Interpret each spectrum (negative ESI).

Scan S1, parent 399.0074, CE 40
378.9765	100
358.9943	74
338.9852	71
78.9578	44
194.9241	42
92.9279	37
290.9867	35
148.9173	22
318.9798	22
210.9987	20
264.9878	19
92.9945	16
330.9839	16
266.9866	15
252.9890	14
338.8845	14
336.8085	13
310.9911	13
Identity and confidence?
Reads as inorganic or metal-containing ion. Confidence 0.80. The spectrum may be mixed. Eluted at 7.1 min.

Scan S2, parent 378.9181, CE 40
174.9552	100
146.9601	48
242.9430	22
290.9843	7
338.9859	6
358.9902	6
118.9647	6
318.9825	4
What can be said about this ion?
Reads as inorganic or metal-containing ion. Confidence 0.80. Eluted at 7.1 min.

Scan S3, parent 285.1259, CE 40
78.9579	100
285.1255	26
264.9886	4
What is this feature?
Ion C14H22O4P-, likely [M-H]- of C14H23O4P; structure open. Class: Organic phosphoric acids and derivatives. Confidence 0.77. Eluted at 7.1 min.
Structure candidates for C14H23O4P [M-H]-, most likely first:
- (4-octylphenyl) dihydrogen phosphate, CCCCCCCCc1ccc(OP(=O)(O)O)cc1 (0.09)
- (2,4-ditert-butylphenyl) dihydrogen phosphate, CC(C)(C)c1ccc(OP(=O)(O)O)c(C(C)(C)C)c1 (0.07)
- other (0.84)
Fragment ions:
- 285.1255 precursor
- 78.9579 O3P-

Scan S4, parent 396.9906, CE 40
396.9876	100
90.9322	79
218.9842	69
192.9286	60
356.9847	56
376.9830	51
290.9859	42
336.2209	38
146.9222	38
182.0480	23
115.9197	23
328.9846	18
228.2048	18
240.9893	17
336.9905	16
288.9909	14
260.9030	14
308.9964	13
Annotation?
Reads as inorganic or metal-containing ion. Confidence 0.65. The spectrum may be mixed. Eluted at 7.1 min.

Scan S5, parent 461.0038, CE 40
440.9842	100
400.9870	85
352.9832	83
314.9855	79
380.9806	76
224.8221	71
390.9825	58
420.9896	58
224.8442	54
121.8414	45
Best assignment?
Reads as inorganic or metal-containing ion. Confidence 0.65. The spectrum may be mixed. Eluted at 7.2 min.

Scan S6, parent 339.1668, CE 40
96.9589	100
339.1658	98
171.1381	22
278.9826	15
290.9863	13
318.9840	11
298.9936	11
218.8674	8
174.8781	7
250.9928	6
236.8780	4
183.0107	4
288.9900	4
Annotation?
Ion C15H31O4S2-, likely [M-H]- of C15H32O4S2; structure open. This scan alone may not settle the call. Confidence 0.75. The spectrum may be mixed. Eluted at 7.2 min.
Structure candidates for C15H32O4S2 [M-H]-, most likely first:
- CCCCCCCCCCCCSCCCOS(=O)(=O)O (in silico) (0.14)
- other (0.86)
Fragment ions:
- 339.1658 precursor
- 171.1381 C10H19O2- (C5H12O2S2 lost)
- 96.9589 HO4S-

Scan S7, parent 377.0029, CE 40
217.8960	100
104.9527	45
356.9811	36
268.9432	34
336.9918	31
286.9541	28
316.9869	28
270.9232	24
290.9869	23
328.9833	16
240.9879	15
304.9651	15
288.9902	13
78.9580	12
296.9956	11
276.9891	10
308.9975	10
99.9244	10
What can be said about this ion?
Reads as inorganic or metal-containing ion. Confidence 0.80. The spectrum may be mixed. Eluted at 7.2 min.

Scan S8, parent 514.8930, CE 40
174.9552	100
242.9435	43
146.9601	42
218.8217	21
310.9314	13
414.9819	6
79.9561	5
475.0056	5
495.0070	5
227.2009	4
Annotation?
Reads as inorganic or metal-containing ion. This scan alone may not settle the call. Confidence 0.78. The spectrum may be mixed. Eluted at 7.2 min.

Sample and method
Source: Edwardsiella tarda
MS platform: Agilent 6470A
Preparation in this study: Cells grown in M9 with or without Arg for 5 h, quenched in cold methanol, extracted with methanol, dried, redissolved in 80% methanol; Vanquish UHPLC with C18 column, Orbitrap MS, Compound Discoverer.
Sample metadata: strain: ATCC 15947; material: Bacterial cells; time: 5 h; treatment: exogenous L-arginine; medium: M9 minimal medium
Title: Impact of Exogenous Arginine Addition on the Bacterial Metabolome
